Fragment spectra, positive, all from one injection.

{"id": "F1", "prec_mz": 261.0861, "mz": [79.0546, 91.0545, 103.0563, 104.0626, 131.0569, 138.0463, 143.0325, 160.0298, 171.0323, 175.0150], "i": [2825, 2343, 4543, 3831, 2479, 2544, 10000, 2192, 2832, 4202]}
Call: Fragments with one fitting formula: 91.0545 C7H7+, 79.0546 C6H7+. Commonly read as 91.0545 (benzyl or tropylium), though other structures fit. Retention time: 9.0 min.

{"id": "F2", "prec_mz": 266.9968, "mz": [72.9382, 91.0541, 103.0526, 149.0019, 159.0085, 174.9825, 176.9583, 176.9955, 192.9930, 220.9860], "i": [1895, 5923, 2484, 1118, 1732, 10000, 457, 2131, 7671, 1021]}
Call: Formula candidates: C11H8ClN2O2S+ 0.18. Retention time: 9.0 min.

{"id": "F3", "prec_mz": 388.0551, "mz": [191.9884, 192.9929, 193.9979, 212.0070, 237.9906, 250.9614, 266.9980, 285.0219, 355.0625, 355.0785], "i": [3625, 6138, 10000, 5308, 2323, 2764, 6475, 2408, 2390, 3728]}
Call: Formula candidates: C15H13F3N3O4S+ 0.17. Retention time: 9.0 min.

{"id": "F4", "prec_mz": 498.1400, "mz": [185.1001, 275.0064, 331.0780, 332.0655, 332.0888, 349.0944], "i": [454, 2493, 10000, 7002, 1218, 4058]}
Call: Formula candidates: C22H28NO10S+ 0.11. Retention time: 9.1 min.

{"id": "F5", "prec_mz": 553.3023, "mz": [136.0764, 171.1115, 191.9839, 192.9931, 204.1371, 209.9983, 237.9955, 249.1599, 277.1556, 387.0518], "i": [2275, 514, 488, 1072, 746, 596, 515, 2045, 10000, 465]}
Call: Tentative composition C30H41N4O6+. Estimated probability 0.59. Retention time: 9.1 min.
Peaks: 277.1556 = C15H21N2O3+ | 249.1599 = C14H21N2O2+ | 136.0764 = C8H10NO+

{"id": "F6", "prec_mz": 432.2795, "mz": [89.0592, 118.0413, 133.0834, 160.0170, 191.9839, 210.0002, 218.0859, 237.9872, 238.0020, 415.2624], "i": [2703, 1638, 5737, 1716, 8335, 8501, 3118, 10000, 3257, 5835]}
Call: Tentative composition C18H42NO10+. The call may need more than this one scan. Much of the strong signal is not assigned to this ion. Retention time: 9.1 min.

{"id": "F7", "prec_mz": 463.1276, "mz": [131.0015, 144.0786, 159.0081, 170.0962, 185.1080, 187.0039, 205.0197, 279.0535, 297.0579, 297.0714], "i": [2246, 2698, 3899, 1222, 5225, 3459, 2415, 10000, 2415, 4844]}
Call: Formula candidates: C20H23N4O7S+ 0.24. Fragments with one fitting formula: 170.0962 C12H12N+. Retention time: 9.1 min.

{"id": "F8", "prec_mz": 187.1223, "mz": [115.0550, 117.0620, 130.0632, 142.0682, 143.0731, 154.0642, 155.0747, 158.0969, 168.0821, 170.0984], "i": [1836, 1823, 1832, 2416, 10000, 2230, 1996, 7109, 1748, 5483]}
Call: Ion formula C12H15N2+; adduct and structure open. Another ion of the same compound would help confirm this. Retention time: 9.1 min.

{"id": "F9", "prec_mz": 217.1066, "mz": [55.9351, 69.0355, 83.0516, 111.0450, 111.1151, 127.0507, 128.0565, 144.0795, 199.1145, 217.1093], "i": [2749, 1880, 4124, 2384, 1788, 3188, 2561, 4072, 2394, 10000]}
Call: Fragments with one fitting formula: 111.0450 C6H7O2+. Retention time: 9.1 min.

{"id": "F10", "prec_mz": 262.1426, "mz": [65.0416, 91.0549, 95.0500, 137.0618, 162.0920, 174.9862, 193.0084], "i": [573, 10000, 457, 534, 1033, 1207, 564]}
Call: Likely formula C15H19NO3 ([M+H]+, ion C15H20NO3+). Estimated probability 0.81. Retention time: 9.2 min.
Peaks: 162.0920 = C10H12NO+ | 95.0500 = C6H7O+ | 91.0549 = C7H7+

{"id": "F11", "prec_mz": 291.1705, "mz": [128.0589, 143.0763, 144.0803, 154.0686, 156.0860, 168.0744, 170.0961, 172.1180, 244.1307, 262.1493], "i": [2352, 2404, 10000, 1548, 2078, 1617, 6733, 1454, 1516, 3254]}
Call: Likely formula C16H22N2O3 ([M+H]+, ion C16H23N2O3+). Likely class: Indoles and derivatives. Estimated probability 0.88. Retention time: 9.2 min.
Peaks: 170.0961 = C12H12N+ | 144.0803 = C10H10N+

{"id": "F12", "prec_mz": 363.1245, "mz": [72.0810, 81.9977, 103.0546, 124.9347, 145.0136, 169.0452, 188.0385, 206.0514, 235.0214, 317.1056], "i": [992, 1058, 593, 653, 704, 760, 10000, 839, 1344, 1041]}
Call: Fragments with one fitting formula: 103.0546 C8H7+, 72.0810 C4H10N+. Retention time: 9.2 min.

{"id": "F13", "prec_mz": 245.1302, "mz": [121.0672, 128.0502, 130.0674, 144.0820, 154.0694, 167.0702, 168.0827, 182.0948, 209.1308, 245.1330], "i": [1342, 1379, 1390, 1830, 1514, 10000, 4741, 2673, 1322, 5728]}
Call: Fragments with one fitting formula: 144.0820 C10H10N+, 128.0502 C9H6N+. Retention time: 9.3 min.

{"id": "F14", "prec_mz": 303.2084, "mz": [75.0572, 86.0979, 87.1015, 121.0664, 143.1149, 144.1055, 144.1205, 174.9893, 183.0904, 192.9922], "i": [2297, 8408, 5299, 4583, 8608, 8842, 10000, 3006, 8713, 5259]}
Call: Tentative composition C14H28N3O4+. The selected precursor is its M+1 isotope peak. Retention time: 9.3 min.

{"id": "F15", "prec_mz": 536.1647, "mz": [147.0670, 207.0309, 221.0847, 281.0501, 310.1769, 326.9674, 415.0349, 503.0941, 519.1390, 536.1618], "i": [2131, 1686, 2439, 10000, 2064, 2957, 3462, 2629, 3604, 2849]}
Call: Likely siloxane background ion. Estimated probability 0.95. Retention time: 9.3 min.

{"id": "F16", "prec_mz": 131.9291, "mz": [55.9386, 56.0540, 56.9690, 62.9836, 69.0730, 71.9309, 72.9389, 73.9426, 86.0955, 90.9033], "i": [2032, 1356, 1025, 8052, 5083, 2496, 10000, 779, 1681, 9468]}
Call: Likely inorganic or metal-containing ion. Estimated probability 0.80. Retention time: 9.3 min.

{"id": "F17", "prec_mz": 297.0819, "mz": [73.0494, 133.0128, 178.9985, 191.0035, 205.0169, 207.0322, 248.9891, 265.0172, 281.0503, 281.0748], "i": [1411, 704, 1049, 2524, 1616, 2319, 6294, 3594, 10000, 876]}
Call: Likely siloxane background ion. Estimated probability 0.95. Retention time: 9.3 min.

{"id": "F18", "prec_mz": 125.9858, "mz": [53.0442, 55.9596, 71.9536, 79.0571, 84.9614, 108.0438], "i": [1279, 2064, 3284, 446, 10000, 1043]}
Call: Likely inorganic or metal-containing ion. Estimated probability 0.80. Retention time: 9.3 min.

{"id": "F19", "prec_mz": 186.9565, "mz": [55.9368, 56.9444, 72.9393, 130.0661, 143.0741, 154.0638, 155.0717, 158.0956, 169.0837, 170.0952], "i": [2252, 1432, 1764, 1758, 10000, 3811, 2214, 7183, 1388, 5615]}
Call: Not annotated. Retention time: 9.3 min.

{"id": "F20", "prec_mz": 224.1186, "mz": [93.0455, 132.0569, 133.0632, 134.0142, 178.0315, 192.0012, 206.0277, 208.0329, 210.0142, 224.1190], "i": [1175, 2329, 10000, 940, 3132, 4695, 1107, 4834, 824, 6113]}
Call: Tentative composition C14H14N3+. Retention time: 9.4 min.

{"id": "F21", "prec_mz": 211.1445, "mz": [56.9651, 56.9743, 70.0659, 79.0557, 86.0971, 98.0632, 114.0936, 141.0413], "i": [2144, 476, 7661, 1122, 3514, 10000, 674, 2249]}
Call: Fragments with one fitting formula: 86.0971 C5H12N+, 70.0659 C4H8N+. Commonly read as 86.0971 (leucine or isoleucine immonium), 70.0659 (proline immonium), though other structures fit. Retention time: 9.4 min.

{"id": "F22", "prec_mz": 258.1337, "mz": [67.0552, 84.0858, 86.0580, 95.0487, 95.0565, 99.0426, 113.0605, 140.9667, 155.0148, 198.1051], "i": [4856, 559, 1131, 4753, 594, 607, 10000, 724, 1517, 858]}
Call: Tentative composition C12H20NO5+. Estimated probability 0.78. Retention time: 9.5 min.
Peaks: 113.0605 = C6H9O2+ | 95.0487 = C6H7O+ | 67.0552 = C5H7+

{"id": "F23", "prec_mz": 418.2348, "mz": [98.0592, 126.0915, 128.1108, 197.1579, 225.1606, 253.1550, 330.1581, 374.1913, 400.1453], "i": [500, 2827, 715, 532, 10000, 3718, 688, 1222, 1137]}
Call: Tentative composition C22H32N3O5+. Another ion of the same compound would help confirm this. Estimated probability 0.76. Retention time: 9.5 min.
Peaks: 253.1550 = C13H21N2O3+ | 225.1606 = C12H21N2O2+ | 126.0915 = C7H12NO+ | 98.0592 = C5H8NO+

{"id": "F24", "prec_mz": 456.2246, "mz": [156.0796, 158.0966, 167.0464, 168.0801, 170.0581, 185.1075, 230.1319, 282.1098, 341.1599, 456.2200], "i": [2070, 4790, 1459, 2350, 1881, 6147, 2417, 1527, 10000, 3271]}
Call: Fragments with one fitting formula: 158.0966 C11H12N+. Retention time: 9.5 min.

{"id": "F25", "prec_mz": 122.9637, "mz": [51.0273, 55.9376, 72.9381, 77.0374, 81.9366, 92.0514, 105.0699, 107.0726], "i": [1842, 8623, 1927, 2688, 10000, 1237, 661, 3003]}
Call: Likely inorganic or metal-containing ion. Estimated probability 0.80. Retention time: 9.5 min.

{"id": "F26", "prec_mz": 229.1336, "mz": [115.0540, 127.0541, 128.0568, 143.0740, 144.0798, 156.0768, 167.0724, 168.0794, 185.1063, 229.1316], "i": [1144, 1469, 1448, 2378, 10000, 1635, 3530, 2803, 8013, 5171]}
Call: Fragments with one fitting formula: 127.0541 C10H7+, 115.0540 C9H7+. Retention time: 9.5 min.

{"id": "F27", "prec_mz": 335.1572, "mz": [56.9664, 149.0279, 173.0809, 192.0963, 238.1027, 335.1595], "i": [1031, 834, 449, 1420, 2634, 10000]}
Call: Tentative composition C15H24N2NaO5+. Another ion of the same compound would help confirm this. Retention time: 9.6 min.

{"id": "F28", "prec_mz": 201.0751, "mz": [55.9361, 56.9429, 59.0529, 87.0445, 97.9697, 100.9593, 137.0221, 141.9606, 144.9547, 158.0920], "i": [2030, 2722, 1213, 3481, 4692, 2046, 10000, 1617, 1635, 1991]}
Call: Fragments with one fitting formula: 87.0445 C4H7O2+. Retention time: 9.6 min.

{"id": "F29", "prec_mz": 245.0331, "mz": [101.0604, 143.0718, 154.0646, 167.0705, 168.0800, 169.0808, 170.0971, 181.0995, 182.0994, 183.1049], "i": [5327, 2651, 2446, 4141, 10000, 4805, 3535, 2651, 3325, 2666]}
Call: Fragments with one fitting formula: 101.0604 C5H9O2+. Retention time: 9.6 min.

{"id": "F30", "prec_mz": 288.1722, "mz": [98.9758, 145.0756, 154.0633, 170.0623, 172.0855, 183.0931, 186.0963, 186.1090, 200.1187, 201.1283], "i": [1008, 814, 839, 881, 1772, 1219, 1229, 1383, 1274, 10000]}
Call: Formula candidates: C14H27NO3P+ 0.37. Retention time: 9.6 min.

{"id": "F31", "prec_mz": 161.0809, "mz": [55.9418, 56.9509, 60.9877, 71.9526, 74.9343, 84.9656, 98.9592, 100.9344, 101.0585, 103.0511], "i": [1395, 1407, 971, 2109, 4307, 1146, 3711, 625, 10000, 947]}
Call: Likely formula C7H12O4 ([M+H]+, ion C7H13O4+). Much of the strong signal is not assigned to this ion. Retention time: 9.6 min.

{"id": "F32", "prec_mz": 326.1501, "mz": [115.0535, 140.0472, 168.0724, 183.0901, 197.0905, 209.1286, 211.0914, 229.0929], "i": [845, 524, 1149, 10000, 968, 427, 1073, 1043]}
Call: Tentative composition C18H20N3O3+. Estimated probability 0.64. Retention time: 9.6 min.
Peaks: 183.0901 = C9H13NO3+• | 115.0535 = C9H7+

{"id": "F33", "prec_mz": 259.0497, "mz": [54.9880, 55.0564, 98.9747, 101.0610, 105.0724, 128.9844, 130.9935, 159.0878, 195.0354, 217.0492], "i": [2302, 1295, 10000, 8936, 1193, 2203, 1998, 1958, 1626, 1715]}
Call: Neutral losses: CH2O2 + H2O to 195.0354. Fragments with one fitting formula: 101.0610 C5H9O2+. Retention time: 9.7 min.

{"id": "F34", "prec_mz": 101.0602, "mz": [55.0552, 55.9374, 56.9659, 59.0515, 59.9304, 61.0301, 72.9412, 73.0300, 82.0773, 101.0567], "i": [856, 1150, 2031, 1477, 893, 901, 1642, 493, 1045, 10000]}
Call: Neutral losses: C2H4 to 73.0300, CH2O2 to 55.0552. Fragments with one fitting formula: 55.0552 C4H7+. Retention time: 9.7 min.

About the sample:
Source given for the study: vinegar
Mass spectrometer: Agilent 5977B,  TripleTOF5600
This injection: material: commercial vinegar
Project: Comprehensive Metabolomic Comparison of Five Cereal Vinegars Using Non-Targeted and Chemical Isotope Labeling LC-MS Analysis
